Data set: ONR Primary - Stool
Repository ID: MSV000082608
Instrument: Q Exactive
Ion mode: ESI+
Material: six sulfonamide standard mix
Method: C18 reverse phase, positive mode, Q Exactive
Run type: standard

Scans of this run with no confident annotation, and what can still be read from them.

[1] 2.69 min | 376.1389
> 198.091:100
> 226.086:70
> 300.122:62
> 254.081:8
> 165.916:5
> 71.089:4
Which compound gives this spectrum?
Peaks explained: 300.122 C17H18NO4+, 226.086 C14H12NO2+, 198.091 C13H12NO+. C19H22NO7+; most likely C19H21NO7 as [M+H]+. No structure assigned. (p = 0.89)

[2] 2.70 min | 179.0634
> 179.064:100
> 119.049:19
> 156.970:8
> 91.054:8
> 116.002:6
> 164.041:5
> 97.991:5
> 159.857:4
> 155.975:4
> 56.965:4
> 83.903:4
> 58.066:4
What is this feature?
Reads as inorganic or metal-containing ion. This scan alone may not settle the call. (p = 0.78)

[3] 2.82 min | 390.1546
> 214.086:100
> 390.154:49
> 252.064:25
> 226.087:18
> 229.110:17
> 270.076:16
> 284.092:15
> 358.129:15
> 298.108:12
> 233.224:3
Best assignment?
Fragment formulas: 358.129 C19H20NO6+, 298.108 C17H16NO4+, 284.092 C16H14NO4+, 270.076 C15H12NO4+, 226.087 C14H12NO2+, 214.086 C13H12NO2+. C20H24NO7+; most likely C20H23NO7 as [M+H]+. No structure assigned. (p = 0.75)
